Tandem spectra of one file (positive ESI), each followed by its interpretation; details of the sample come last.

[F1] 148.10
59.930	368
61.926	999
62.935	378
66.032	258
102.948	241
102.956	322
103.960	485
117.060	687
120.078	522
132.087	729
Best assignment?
Reads as inorganic or metal-containing ion. This scan alone may not settle the call. Confidence 0.78. It comes off at 1015 s.

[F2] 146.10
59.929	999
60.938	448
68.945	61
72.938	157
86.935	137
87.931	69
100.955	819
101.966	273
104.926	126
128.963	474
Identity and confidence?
Reads as inorganic or metal-containing ion. Confidence 0.80. It comes off at 1016 s.

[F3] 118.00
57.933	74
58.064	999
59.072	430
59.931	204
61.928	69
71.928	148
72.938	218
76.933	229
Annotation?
Reads as inorganic or metal-containing ion. This scan alone may not settle the call. Confidence 0.78. It comes off at 1016 s.

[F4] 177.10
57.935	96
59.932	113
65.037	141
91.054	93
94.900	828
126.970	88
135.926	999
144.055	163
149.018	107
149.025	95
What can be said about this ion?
Unknown. It comes off at 1016 s.

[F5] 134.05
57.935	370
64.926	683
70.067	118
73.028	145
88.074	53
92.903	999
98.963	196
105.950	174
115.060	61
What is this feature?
Reads as inorganic or metal-containing ion. Confidence 0.80. It comes off at 1015 s.

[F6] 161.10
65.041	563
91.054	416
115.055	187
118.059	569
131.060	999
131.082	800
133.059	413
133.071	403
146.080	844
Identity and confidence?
Unknown. It comes off at 1016 s.

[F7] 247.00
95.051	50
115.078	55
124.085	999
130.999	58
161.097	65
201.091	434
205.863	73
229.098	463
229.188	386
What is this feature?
Reads as inorganic or metal-containing ion. This scan alone may not settle the call. Confidence 0.78. It comes off at 1014 s.

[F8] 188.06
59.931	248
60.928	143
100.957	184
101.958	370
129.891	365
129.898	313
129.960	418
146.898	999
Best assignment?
Reads as inorganic or metal-containing ion. Confidence 0.80. It comes off at 1015 s.

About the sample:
Sample origin: Mus musculus
Acquired on: ABI Sciex 5600 TripleTOF
Treatment: PCB126
Genotype: wild type
Material: serum
This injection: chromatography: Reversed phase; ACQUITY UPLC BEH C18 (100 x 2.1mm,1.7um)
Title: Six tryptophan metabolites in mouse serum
